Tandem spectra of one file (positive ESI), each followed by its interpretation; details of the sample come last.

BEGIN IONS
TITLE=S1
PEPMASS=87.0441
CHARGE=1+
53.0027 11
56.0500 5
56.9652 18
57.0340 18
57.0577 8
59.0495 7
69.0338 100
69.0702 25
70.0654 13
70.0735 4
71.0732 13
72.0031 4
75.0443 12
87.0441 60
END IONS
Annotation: Losses from the precursor: H2O to 69.0338, CH2O to 57.0340. Small ions: 69.0338 C4H5O+, 59.0495 C3H7O+, 57.0340 C3H5O+. Eluted at 0.4 min.

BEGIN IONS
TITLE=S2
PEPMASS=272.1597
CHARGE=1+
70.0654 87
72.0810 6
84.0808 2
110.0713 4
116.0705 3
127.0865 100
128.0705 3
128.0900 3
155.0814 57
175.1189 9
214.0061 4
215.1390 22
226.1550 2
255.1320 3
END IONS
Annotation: Tentatively Gly-Pro-Val, CC(C)C(NC(=O)C1CCCN1C(=O)CN)C(=O)O or a related isomer (C12H21N3O4, [M+H]+). (p = 0.68). Eluted at 0.6 min.
Peak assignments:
- m/z 215.1390 C10H19N2O3+ (C2H3NO lost)
- m/z 155.0814 C7H11N2O2+
- m/z 127.0865 C6H11N2O+
- m/z 72.0810 C4H10N+
- m/z 70.0654 C4H8N+
Possible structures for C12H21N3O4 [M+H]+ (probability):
- Gly-Pro-Val, CC(C)C(NC(=O)C1CCCN1C(=O)CN)C(=O)O (0.68)
- something else (0.32)

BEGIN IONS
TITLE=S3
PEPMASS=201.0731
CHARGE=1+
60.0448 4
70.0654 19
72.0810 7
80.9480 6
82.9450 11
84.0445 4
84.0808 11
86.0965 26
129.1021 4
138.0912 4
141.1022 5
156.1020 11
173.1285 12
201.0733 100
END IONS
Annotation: Small ions: 84.0445 C4H6NO+, 70.0654 C4H8N+, 60.0448 C2H6NO+. Possible markers: 84.0445 (glutamate or glutamine fragment), 70.0654 (proline immonium). Eluted at 0.6 min.

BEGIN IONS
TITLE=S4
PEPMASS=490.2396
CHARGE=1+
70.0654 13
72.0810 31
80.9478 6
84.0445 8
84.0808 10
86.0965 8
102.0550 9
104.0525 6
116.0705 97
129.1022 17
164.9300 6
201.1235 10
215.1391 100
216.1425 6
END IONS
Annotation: Best ion formula, uncertain: C21H36N3O10+. Likely class: Carboxylic acids and derivatives. This scan alone may not settle the call. (p = 0.70). Eluted at 0.7 min.
Peak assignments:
- m/z 215.1391 C10H19N2O3+
- m/z 201.1235 C9H17N2O3+
- m/z 129.1022 C6H13N2O+
- m/z 116.0705 C5H10NO2+
- m/z 102.0550 C4H8NO2+
- m/z 86.0965 C5H12N+
- m/z 84.0808 C5H10N+
- m/z 84.0445 C4H6NO+
- m/z 72.0810 C4H10N+
- m/z 70.0654 C4H8N+

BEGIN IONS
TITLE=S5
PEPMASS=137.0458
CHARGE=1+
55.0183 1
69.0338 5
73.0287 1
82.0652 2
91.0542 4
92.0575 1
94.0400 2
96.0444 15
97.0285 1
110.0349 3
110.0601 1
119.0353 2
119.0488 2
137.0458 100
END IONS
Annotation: Ion C5H5N4O+, likely [M+H]+ of C5H4N4O; structure open. Eluted at 0.7 min.

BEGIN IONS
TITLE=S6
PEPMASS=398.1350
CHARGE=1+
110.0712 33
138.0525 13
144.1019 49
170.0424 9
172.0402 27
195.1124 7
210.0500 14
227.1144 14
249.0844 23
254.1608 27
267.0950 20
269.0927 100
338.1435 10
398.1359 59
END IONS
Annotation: Tentatively Glu-Pro-Met, CSCCC(NC(=O)C1CCCN1C(=O)C(N)CCC(=O)O)C(=O)O or a related isomer (C15H25N3O6S, [M+Na]+). (p = 0.50). Eluted at 0.7 min.
Peak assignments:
- m/z 398.1359 precursor
- m/z 338.1435 C14H23N2NaO6+•
- m/z 269.0927 C10H18N2NaO3S+
- m/z 267.0950 C10H16N2NaO5+
- m/z 249.0844 C10H14N2NaO4+
- m/z 227.1144 C11H17NO4+•
- m/z 195.1124 C10H15N2O2+
- m/z 170.0424 C5H9NNaO4+
- m/z 144.1019 C7H14NO2+
- m/z 138.0525 C5H9NNaO2+
- m/z 110.0712 C5H8N3+

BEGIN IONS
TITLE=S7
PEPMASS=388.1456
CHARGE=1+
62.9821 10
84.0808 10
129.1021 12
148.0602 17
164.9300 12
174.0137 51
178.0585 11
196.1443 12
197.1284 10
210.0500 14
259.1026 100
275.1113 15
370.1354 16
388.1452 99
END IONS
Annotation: Ranked ion formulas (unconfirmed): C17H27ClN3O3S+ 0.15; C16H27N3O4PS+ 0.08. Losses from the precursor: H2O to 370.1354, C5H7NO3 to 259.1026. Small ions: 129.1021 C6H13N2O+, 84.0808 C5H10N+. Eluted at 0.7 min.

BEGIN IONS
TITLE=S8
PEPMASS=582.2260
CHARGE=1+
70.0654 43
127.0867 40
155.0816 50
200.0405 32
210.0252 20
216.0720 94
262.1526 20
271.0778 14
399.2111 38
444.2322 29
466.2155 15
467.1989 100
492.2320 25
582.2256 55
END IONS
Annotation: Ranked ion formulas (unconfirmed): C30H36N3O7S+ 0.26. Small ions: 155.0816 C7H11N2O2+, 127.0867 C6H11N2O+, 70.0654 C4H8N+. Possible markers: 70.0654 (proline immonium). Eluted at 0.7 min.

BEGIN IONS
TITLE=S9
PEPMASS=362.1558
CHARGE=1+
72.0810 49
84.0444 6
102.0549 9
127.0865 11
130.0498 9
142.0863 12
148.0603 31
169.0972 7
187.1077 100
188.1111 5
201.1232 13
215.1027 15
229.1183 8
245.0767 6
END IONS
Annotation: Tentatively Asp-Val-Glu, CC(C)C(NC(=O)C(N)CC(=O)O)C(=O)NC(CCC(=O)O)C(=O)O or a related isomer (C14H23N3O8, [M+H]+). (p = 0.53). Eluted at 0.5 min.
Peak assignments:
- m/z 245.0767 C9H13N2O6+
- m/z 229.1183 C10H17N2O4+
- m/z 215.1027 C9H15N2O4+
- m/z 201.1232 C9H17N2O3+
- m/z 187.1077 C8H15N2O3+
- m/z 169.0972 C8H13N2O2+
- m/z 148.0603 C5H10NO4+
- m/z 142.0863 C7H12NO2+
- m/z 130.0498 C5H8NO3+
- m/z 127.0865 C6H11N2O+
- m/z 102.0549 C4H8NO2+
- m/z 84.0444 C4H6NO+
- m/z 72.0810 C4H10N+
Possible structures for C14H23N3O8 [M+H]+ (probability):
- Asp-Val-Glu, CC(C)C(NC(=O)C(N)CC(=O)O)C(=O)NC(CCC(=O)O)C(=O)O (0.42)
- Val-Asp-Glu, CC(C)C(N)C(=O)NC(CC(=O)O)C(=O)NC(CCC(=O)O)C(=O)O (0.07)
- something else (0.51)

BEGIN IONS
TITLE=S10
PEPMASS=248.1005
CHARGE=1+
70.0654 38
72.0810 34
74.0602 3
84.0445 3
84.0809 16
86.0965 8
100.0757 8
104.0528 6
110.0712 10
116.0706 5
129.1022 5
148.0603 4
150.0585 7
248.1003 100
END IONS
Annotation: Ion C10H15N3NaO3+, likely [M+Na]+ of C10H15N3O3; structure open. This ion alone may not settle the call. (p = 0.78). Eluted at 0.7 min.
Peak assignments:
- m/z 248.1003 precursor
- m/z 129.1022 C6H13N2O+
- m/z 116.0706 C5H10NO2+
- m/z 110.0712 C5H8N3+
- m/z 100.0757 C5H10NO+
- m/z 86.0965 C5H12N+
- m/z 84.0809 C5H10N+
- m/z 84.0445 C4H6NO+
- m/z 74.0602 C3H8NO+
- m/z 72.0810 C4H10N+
- m/z 70.0654 C4H8N+

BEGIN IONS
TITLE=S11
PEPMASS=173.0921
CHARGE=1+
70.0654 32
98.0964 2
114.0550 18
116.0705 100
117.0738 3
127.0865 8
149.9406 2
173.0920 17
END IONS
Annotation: [M+H]+ of C7H12N2O3; probably Glycyl-L-proline, NCC(=O)N1CCCC1C(=O)O or a near isomer. (p = 0.89). Eluted at 0.4 min.
Peak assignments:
- m/z 173.0920 precursor
- m/z 127.0865 C6H11N2O+ (CH2O2 lost)
- m/z 116.0705 C5H10NO2+ (C2H3NO lost)
- m/z 114.0550 C5H8NO2+ (C2H5NO lost)
- m/z 70.0654 C4H8N+
Possible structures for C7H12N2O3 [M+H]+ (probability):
- Glycyl-L-proline, NCC(=O)N1CCCC1C(=O)O (0.89)
- something else (0.11)

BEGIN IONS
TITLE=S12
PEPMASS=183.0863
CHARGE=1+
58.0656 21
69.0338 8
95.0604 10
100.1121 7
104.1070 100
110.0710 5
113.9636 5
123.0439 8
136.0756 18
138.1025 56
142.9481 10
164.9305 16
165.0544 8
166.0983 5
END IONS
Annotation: Ion formula C6H15O6+; adduct and structure open. This scan alone may not settle the call. Much of the strong signal is not assigned to this ion. Eluted at 0.4 min.

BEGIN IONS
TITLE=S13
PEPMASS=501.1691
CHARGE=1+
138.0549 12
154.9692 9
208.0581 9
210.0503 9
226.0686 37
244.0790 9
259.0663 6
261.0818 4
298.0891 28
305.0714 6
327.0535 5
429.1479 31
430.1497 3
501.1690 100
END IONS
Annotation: Tentatively (NAG)(anNAM)-None, CC(=O)NC1C(OC2C3COC(O3)C(NC(C)=O)C2OC(C)C(=O)O)OC(CO)C(O)C1O or a related isomer (C19H30N2O12, [M+Na]+). (p = 0.70). Eluted at 0.7 min.
Peak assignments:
- m/z 501.1690 precursor
- m/z 429.1479 C16H26N2NaO10+ (C3H4O2 lost)
- m/z 327.0535 C8H16NaO12+
- m/z 305.0714 C8H17O12+
- m/z 298.0891 C11H17NNaO7+
- m/z 261.0818 C7H17O10+
- m/z 259.0663 C7H15O10+
- m/z 244.0790 C8H15NNaO6+
- m/z 226.0686 C8H13NNaO5+
- m/z 208.0581 C8H11NNaO4+
- m/z 154.9692 C2N2NaO5+
- m/z 138.0549 C7H8NO2+
Possible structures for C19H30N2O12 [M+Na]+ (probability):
- (NAG)(anNAM)-None, CC(=O)NC1C(OC2C3COC(O3)C(NC(C)=O)C2OC(C)C(=O)O)OC(CO)C(O)C1O (0.38)
- something else (0.62)

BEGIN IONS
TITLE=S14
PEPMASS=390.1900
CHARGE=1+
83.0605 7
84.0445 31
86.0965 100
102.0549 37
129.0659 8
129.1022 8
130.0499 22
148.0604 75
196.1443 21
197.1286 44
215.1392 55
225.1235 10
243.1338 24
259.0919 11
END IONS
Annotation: Small ions: 148.0604 C5H10NO4+, 130.0499 C5H8NO3+, 129.1022 C6H13N2O+, 129.0659 C5H9N2O2+, 102.0549 C4H8NO2+, 86.0965 C5H12N+, 84.0445 C4H6NO+, 83.0605 C4H7N2+. Possible markers: 86.0965 (leucine or isoleucine immonium), 84.0445 (glutamate or glutamine fragment). Eluted at 0.7 min.

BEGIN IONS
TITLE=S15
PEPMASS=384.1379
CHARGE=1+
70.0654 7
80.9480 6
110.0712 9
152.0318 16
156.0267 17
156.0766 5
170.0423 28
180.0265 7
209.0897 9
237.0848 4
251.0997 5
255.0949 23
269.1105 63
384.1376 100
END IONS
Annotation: Tentatively Asp-Val-Glu, CC(C)C(NC(=O)C(N)CC(=O)O)C(=O)NC(CCC(=O)O)C(=O)O or a related isomer (C14H23N3O8, [M+Na]+). (p = 0.50). Eluted at 0.5 min.
Peak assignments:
- m/z 384.1376 precursor
- m/z 269.1105 C10H18N2NaO5+
- m/z 255.0949 C9H16N2NaO5+
- m/z 251.0997 C10H16N2NaO4+
- m/z 237.0848 C9H14N2NaO4+
- m/z 209.0897 C8H14N2NaO3+
- m/z 180.0265 C6H7NNaO4+
- m/z 170.0423 C5H9NNaO4+
- m/z 156.0766 C6H10N3O2+
- m/z 156.0267 C4H7NNaO4+
- m/z 152.0318 C5H7NNaO3+
- m/z 110.0712 C5H8N3+
- m/z 70.0654 C4H8N+
Possible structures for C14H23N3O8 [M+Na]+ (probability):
- Asp-Val-Glu, CC(C)C(NC(=O)C(N)CC(=O)O)C(=O)NC(CCC(=O)O)C(=O)O (0.28)
- something else (0.72)

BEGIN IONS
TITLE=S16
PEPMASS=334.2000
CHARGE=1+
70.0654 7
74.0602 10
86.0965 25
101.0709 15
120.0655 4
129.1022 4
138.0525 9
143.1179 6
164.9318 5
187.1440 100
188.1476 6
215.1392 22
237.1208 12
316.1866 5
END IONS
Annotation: Best ion formula, uncertain: C14H28N3O6+. (p = 0.79). Eluted at 0.7 min.
Peak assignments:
- m/z 316.1866 C14H26N3O5+ (H2O lost)
- m/z 215.1392 C10H19N2O3+
- m/z 187.1440 C9H19N2O2+
- m/z 143.1179 C7H15N2O+
- m/z 129.1022 C6H13N2O+
- m/z 101.0709 C4H9N2O+
- m/z 86.0965 C5H12N+
- m/z 74.0602 C3H8NO+
- m/z 70.0654 C4H8N+
Possible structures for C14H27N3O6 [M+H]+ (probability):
- Thr-Ile-Thr, CCC(C)C(NC(=O)C(N)C(C)O)C(=O)NC(C(=O)O)C(C)O (0.07)
- Thr-Leu-Thr, CC(C)CC(NC(=O)C(N)C(C)O)C(=O)NC(C(=O)O)C(C)O (0.04)
- something else (0.89)

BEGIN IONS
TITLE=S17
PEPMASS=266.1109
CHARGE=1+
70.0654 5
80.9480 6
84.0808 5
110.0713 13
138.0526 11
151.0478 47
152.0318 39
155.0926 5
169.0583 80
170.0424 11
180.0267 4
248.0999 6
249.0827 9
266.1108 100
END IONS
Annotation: Ranked ion formulas (unconfirmed): C10H17N3NaO4+ 0.68. If right, neutral C10H17N3O4, [M+Na]+. Assuming C10H17N3NaO4+: assigned ions: 248.0999 C10H15N3NaO3+, 180.0267 C6H7NNaO4+, 170.0424 C5H9NNaO4+, 169.0583 C5H10N2NaO3+, 152.0318 C5H7NNaO3+, 151.0478 C5H8N2NaO2+, 138.0526 C5H9NNaO2+, 110.0713 C5H8N3+, 84.0808 C5H10N+, 70.0654 C4H8N+. Eluted at 0.5 min.

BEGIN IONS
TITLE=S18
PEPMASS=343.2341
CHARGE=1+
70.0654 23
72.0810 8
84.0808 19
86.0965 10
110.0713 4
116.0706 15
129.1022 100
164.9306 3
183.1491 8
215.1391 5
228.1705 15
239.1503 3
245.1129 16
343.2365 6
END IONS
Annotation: Tentatively Lys-Val-Pro, CC(C)C(NC(=O)C(N)CCCCN)C(=O)N1CCCC1C(=O)O or a related isomer (C16H30N4O4, [M+H]+). (p = 0.68). Eluted at 0.5 min.
Peak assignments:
- m/z 343.2365 precursor
- m/z 228.1705 C11H22N3O2+
- m/z 215.1391 C10H19N2O3+
- m/z 183.1491 C10H19N2O+
- m/z 129.1022 C6H13N2O+
- m/z 116.0706 C5H10NO2+
- m/z 110.0713 C5H8N3+
- m/z 86.0965 C5H12N+
- m/z 84.0808 C5H10N+
- m/z 72.0810 C4H10N+
- m/z 70.0654 C4H8N+
Possible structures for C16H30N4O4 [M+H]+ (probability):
- Lys-Val-Pro, CC(C)C(NC(=O)C(N)CCCCN)C(=O)N1CCCC1C(=O)O (0.68)
- something else (0.32)

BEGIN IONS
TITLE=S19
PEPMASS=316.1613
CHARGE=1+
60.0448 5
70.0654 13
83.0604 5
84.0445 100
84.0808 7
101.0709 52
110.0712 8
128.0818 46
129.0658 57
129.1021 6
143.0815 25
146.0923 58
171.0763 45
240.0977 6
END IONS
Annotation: Tentatively N2-Acetyl-glutaminyl-glutamamide, CC(=O)NC(CCC(N)=O)C(=O)NC(CCC(N)=O)C(N)=O or a related isomer (C12H21N5O5, [M+H]+). (p = 0.57). Eluted at 0.4 min.
Peak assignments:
- m/z 240.0977 C10H14N3O4+ (C2H8N2O lost)
- m/z 171.0763 C7H11N2O3+
- m/z 146.0923 C5H12N3O2+
- m/z 143.0815 C6H11N2O2+
- m/z 129.1021 C6H13N2O+
- m/z 129.0658 C5H9N2O2+
- m/z 128.0818 C5H10N3O+
- m/z 110.0712 C5H8N3+
- m/z 101.0709 C4H9N2O+
- m/z 84.0808 C5H10N+
- m/z 84.0445 C4H6NO+
- m/z 83.0604 C4H7N2+
- m/z 70.0654 C4H8N+
- m/z 60.0448 C2H6NO+
Possible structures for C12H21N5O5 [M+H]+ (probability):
- N2-Acetyl-glutaminyl-glutamamide, CC(=O)NC(CCC(N)=O)C(=O)NC(CCC(N)=O)C(N)=O (0.57)
- something else (0.43)

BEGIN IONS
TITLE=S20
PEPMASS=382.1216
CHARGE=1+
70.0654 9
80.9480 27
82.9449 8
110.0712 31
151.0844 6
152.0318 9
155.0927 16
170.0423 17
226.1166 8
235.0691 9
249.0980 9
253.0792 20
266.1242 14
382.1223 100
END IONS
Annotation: Best ion formula, uncertain: C14H21N3NaO8+. (p = 0.77). Eluted at 0.6 min.
Peak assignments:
- m/z 382.1223 precursor
- m/z 266.1242 C10H20NO7+
- m/z 253.0792 C9H14N2NaO5+
- m/z 249.0980 C11H16NNaO4+•
- m/z 235.0691 C9H12N2NaO4+
- m/z 226.1166 C8H17N3NaO3+
- m/z 170.0423 C5H9NNaO4+
- m/z 152.0318 C5H7NNaO3+
- m/z 151.0844 C6H12N2NaO+
- m/z 110.0712 C5H8N3+
- m/z 70.0654 C4H8N+

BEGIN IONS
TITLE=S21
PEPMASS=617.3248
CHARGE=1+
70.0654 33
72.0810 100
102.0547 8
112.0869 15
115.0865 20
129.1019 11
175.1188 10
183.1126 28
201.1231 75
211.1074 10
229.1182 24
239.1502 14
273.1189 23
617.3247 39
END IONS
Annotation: Ranked ion formulas (unconfirmed): C25H45N8O10+ 0.20. Small ions: 129.1019 C6H13N2O+, 115.0865 C5H11N2O+, 112.0869 C5H10N3+, 102.0547 C4H8NO2+, 72.0810 C4H10N+, 70.0654 C4H8N+. Possible markers: 70.0654 (proline immonium). Eluted at 0.6 min.

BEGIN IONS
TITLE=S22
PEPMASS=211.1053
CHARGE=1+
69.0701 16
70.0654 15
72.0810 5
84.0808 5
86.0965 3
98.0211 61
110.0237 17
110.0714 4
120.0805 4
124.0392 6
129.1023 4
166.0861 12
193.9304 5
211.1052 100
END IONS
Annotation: Tentatively Gly-Ile, CCC(C)C(NC(=O)CN)C(=O)O or a related isomer (C8H16N2O3, [M+Na]+). This ion alone may not settle the call. (p = 0.53). Eluted at 0.7 min.
Peak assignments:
- m/z 211.1052 precursor
- m/z 129.1023 C6H13N2O+ (C2H3NaO2 lost)
- m/z 124.0392 C6H6NO2+ (C2H10NNaO lost)
- m/z 120.0805 C8H10N+ (H6NNaO3 lost)
- m/z 110.0237 C5H4NO2+
- m/z 98.0211 C2H5NNaO2+
- m/z 86.0965 C5H12N+
- m/z 84.0808 C5H10N+
- m/z 72.0810 C4H10N+
- m/z 70.0654 C4H8N+
- m/z 69.0701 C5H9+

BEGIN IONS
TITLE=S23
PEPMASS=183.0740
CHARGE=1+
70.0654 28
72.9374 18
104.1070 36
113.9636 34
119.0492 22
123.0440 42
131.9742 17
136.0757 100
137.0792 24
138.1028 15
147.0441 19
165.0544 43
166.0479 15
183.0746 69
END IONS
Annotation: Losses from the precursor: NH3 to 166.0479. Small ions: 70.0654 C4H8N+. Possible markers: 70.0654 (proline immonium). Eluted at 0.7 min.

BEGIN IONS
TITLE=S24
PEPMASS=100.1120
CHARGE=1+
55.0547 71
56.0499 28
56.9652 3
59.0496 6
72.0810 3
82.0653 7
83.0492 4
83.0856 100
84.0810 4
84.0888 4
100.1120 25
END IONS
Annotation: Likely Cyclohexylamine, NC1CCCCC1 (C6H13N, [M+H]+). (p = 0.79). Eluted at 0.6 min.
Peak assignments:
- m/z 100.1120 precursor
- m/z 83.0856 C6H11+ (NH3 lost)
- m/z 56.0499 C3H6N+ (C3H8 lost)
- m/z 55.0547 C4H7+ (C2H7N lost)
Possible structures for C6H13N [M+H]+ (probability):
- Cyclohexylamine, NC1CCCCC1 (0.79)
- something else (0.21)

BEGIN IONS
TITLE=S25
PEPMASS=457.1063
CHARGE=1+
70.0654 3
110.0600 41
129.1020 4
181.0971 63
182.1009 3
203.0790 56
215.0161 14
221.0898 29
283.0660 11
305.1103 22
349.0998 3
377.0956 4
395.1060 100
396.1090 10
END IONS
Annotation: Ranked ion formulas (unconfirmed): C16H22N2NaO12+ 0.53; C22H21N2O7S+ 0.47. If right, neutral C16H22N2O12, [M+Na]+. Assuming C16H22N2NaO12+: assigned ions: 395.1060 C15H20N2NaO9+, 377.0956 C15H18N2NaO8+, 305.1103 C13H18N2NaO5+, 283.0660 C9H15O10+, 221.0898 C9H14N2NaO3+, 215.0161 C6H8NaO7+, 203.0790 C9H12N2NaO2+, 181.0971 C9H13N2O2+, 110.0600 C6H8NO+. Eluted at 0.6 min.

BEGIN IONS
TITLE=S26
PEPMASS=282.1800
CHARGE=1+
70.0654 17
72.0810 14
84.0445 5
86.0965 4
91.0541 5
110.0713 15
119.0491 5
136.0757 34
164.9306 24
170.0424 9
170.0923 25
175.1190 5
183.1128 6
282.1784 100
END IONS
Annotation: Small ions: 170.0923 C7H12N3O2+, 136.0757 C8H10NO+, 110.0713 C5H8N3+, 91.0541 C7H7+, 86.0965 C5H12N+, 84.0445 C4H6NO+, 72.0810 C4H10N+, 70.0654 C4H8N+. Possible markers: 136.0757 (tyrosine immonium), 110.0713 (histidine immonium), 70.0654 (proline immonium). Eluted at 0.5 min.

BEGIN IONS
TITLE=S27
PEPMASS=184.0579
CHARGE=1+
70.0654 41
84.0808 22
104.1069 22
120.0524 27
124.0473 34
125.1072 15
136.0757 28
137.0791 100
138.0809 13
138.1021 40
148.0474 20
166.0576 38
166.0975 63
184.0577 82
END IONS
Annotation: Best ion formula, uncertain: C6H11NNaO4+. This ion alone may not settle the call. Much of the strong signal is not assigned to this ion. Eluted at 0.5 min.

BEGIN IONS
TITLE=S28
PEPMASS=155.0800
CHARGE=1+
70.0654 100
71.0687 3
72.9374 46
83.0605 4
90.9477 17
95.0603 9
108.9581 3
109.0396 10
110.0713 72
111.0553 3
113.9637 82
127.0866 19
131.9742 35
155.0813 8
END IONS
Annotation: Ion C7H11N2O2+, likely [M+H]+ of C7H10N2O2; structure open. Eluted at 0.7 min.

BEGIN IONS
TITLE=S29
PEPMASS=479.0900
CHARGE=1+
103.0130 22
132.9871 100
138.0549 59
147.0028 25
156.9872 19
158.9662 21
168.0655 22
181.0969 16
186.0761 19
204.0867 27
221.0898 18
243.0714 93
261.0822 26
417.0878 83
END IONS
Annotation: Small ions: 168.0655 C8H10NO3+, 138.0549 C7H8NO2+. Eluted at 0.6 min.

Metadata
Source given for the study: food fermentation metagenome
Mass spectrometer: Q Exactive
Preparation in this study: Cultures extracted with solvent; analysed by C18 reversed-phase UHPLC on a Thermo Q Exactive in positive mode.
Method: C18 RP-UHPLC positive, Q Exactive
Dataset: cheese cultures - Jan 2018
